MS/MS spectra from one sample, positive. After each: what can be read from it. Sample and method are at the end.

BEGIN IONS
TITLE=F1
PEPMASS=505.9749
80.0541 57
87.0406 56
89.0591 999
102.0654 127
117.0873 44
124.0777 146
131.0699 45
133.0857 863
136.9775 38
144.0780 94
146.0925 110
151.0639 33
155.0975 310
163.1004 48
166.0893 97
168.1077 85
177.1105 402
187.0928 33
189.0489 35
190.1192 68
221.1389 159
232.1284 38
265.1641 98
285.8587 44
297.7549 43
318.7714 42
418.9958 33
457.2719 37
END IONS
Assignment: By mass alone: 102.0654 C3H8N3O+, 89.0591 C4H9O2+. Retention 3.8 min.

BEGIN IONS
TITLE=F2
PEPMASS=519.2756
80.0541 47
87.0449 54
89.0587 325 C4H9O2+
124.0793 33
133.0856 339 C6H13O3+
134.0868 27
144.0770 52
146.0920 36
155.0994 73
164.1048 29
166.0898 62
168.0569 27
177.1100 151
178.1177 23
188.0999 58
199.1240 52
210.1131 27
221.1358 108
229.1304 34
261.1314 36
265.1638 36 C12H25O6+
270.8396 24
276.1562 29
284.1463 25
309.1862 46
349.1794 32
353.2148 25 C16H33O8+
519.2770 999 C23H44NaO11+ (precursor)
END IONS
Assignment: Likely formula C23H44O11 ([M+Na]+, ion C23H44NaO11+). This ion alone may not settle the call. Retention 3.8 min.

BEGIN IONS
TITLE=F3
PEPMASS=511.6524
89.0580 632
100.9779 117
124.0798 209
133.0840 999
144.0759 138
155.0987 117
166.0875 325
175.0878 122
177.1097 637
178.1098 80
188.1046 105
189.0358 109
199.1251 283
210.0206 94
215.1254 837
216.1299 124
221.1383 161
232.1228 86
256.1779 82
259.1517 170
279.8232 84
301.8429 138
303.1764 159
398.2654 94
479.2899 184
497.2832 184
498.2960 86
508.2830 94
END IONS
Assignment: By mass alone: 144.0759 C5H10N3O2+. Retention 3.8 min.

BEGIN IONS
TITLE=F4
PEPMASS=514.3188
87.0424 78
89.0587 851 C4H9O2+
103.0385 126 C4H7O3+
111.0726 96
124.0785 121
125.0932 126
133.0850 780 C6H13O3+
144.0766 83
164.1076 89 C10H14NO+
166.0863 281 C9H12NO2+
168.1076 111
177.1113 570
188.1024 200
199.1235 161
215.1245 999
216.1268 95
221.1349 263
243.1490 81
254.1367 92 C13H20NO4+
259.1522 179 C13H23O5+
265.1595 148 C19H21O+
276.1549 103
283.1754 98 C12H27O7+
303.1790 161
437.2675 92
479.2812 238 C23H43O10+ loss of H2O + NH3
497.2999 148
514.3247 301 C23H48NO11+ (precursor)
END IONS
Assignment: Composition C23H48NO11+; not identified further. Retention 3.8 min.

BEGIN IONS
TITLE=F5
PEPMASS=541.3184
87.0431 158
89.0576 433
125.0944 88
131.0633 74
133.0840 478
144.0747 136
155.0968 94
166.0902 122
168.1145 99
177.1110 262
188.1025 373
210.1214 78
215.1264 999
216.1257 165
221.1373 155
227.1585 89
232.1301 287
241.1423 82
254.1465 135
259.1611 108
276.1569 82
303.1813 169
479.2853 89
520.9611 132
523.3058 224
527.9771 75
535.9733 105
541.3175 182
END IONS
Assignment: Tentative composition C25H49O12+. This scan alone may not settle the call. Retention 3.8 min.

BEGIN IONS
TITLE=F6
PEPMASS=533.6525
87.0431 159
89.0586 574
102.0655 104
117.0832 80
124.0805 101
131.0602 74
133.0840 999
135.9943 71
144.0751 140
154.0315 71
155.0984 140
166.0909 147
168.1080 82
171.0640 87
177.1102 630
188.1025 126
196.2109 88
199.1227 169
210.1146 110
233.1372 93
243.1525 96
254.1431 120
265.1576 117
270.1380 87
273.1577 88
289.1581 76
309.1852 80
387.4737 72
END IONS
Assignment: By mass alone: 131.0602 C8H7N2+, 102.0655 C3H8N3O+, 89.0586 C4H9O2+, 87.0431 C4H7O2+. Retention 3.8 min.

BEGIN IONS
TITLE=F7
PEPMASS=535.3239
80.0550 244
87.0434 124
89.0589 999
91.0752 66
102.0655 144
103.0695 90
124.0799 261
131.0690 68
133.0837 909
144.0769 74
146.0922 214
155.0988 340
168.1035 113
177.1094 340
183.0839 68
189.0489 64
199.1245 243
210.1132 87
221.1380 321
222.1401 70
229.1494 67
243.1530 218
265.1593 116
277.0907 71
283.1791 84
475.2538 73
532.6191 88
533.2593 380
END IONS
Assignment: By mass alone: 102.0655 C3H8N3O+, 91.0752 C4H11O2+, 89.0589 C4H9O2+, 87.0434 C4H7O2+. Retention 3.8 min.

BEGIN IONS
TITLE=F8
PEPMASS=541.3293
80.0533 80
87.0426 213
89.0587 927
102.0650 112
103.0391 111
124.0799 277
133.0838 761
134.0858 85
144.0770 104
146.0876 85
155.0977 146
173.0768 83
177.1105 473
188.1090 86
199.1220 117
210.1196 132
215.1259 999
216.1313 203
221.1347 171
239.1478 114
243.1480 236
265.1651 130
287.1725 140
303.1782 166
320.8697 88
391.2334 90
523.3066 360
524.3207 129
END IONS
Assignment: By mass alone: 103.0391 C4H7O3+, 102.0650 C3H8N3O+, 89.0587 C4H9O2+. Retention 3.8 min.

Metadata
Source: Homo sapiens
Instrument: maXis impact HD
Method: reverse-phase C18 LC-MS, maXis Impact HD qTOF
Extract: 90% ethanol-water
Material: stool (fecal swab)
Dataset: American Gut Phase 1 - Metabolomics
